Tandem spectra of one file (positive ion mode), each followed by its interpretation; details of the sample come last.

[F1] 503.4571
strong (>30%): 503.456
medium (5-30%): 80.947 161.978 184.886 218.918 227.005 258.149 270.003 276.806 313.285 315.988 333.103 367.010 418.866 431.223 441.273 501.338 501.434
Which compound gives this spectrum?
Composition C30H60N2NaO2+; not identified further. This ion alone may not settle the call. tR 392 s.

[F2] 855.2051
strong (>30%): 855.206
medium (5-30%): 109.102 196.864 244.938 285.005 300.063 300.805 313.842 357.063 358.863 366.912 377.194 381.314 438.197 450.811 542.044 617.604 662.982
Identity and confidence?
Best ion formula, uncertain: C42H40NaO18+. This scan alone may not settle the call. tR 408 s.

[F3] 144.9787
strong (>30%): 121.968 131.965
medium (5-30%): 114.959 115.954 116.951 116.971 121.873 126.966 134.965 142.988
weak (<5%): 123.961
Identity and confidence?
Reads as inorganic or metal-containing ion. Estimated probability 0.80. tR 421 s.

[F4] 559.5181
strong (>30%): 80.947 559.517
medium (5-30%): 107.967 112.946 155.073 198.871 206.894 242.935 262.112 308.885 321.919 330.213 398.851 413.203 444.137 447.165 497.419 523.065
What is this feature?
Composition C34H68N2NaO2+; not identified further. This ion alone may not settle the call. Some main peaks are unassigned, so the spectrum may be mixed. tR 423 s.

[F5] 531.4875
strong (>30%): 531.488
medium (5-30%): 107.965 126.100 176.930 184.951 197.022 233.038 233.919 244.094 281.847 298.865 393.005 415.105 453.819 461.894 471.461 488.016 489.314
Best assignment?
Composition C32H64N2NaO2+; not identified further. This ion alone may not settle the call. tR 423 s.

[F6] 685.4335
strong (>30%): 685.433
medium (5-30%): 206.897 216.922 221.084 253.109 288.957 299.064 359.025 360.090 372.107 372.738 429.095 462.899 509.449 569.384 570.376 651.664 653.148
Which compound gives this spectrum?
Best ion formula, uncertain: C42H63NaO4P+. This ion alone may not settle the call. tR 433 s.

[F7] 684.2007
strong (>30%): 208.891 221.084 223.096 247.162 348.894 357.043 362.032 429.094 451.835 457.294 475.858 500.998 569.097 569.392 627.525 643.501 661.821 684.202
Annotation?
Reads as siloxane background ion. This scan alone may not settle the call. Estimated probability 0.93. tR 433 s.

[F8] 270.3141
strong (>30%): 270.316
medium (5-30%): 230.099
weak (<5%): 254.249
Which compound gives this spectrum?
Best ion formula, uncertain: C18H40N+. This scan alone may not settle the call. tR 443 s.

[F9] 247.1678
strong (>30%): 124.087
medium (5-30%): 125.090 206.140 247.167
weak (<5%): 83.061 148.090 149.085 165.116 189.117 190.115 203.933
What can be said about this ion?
Best ion formula, uncertain: C12H19N6+. This scan alone may not settle the call. Estimated probability 0.80. tR 447 s.

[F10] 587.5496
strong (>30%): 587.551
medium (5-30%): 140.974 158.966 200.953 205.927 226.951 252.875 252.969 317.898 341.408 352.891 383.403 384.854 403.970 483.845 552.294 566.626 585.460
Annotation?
Composition C36H72N2NaO2+; not identified further. This ion alone may not settle the call. tR 448 s.

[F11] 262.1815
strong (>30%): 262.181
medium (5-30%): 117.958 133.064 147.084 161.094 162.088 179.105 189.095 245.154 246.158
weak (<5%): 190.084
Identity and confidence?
Assigned ions: 245.154 C16H21O2+, 179.105 C11H15O2+, 161.094 C11H13O+, 133.064 C9H9O+. Best ion formula, uncertain: C16H24NO2+. Estimated probability 0.56. tR 449 s.
Candidates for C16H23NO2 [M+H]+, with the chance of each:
6-[(4S)-4-aminopentyl]-8-ethyl-2,3-dihydrochromen-4-one, CCc1cc(CCCC(C)N)cc2c1OCCC2=O, p=0.11
something else, p=0.89

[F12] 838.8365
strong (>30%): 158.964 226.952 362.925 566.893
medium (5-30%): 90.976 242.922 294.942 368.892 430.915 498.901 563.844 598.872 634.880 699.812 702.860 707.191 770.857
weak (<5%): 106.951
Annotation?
Likely salt cluster ion: C12H8O20F6Na11+. Estimated probability 0.77. tR 449 s.

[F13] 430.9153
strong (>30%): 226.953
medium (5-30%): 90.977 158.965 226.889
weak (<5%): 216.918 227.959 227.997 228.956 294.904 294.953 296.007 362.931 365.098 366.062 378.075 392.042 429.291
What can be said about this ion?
Reads as inorganic or metal-containing ion. Estimated probability 0.80. tR 449 s.

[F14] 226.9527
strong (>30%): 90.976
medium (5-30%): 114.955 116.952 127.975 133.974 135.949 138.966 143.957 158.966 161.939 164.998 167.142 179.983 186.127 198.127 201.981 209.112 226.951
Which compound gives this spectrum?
Likely salt cluster ion: C3HO4F3Na3+. This scan alone may not settle the call. Estimated probability 0.95. tR 450 s.

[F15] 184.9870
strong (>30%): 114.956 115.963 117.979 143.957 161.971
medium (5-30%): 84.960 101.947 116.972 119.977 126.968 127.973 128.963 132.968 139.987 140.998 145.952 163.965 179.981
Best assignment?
Reads as inorganic or metal-containing ion. Estimated probability 0.80. tR 452 s.

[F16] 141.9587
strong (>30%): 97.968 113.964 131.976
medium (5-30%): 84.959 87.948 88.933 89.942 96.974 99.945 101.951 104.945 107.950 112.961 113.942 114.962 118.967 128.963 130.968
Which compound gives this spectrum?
Reads as inorganic or metal-containing ion. Estimated probability 0.80. tR 453 s.

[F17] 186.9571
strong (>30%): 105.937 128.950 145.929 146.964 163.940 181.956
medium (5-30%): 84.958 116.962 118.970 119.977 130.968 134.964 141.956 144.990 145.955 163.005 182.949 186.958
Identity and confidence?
Reads as inorganic or metal-containing ion. Estimated probability 0.80. tR 457 s.

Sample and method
Organism or sample type: Homo sapiens
Mass spectrometer: maXis
Sample metadata: run type: standard
Title: DrugMetabolism
Keywords: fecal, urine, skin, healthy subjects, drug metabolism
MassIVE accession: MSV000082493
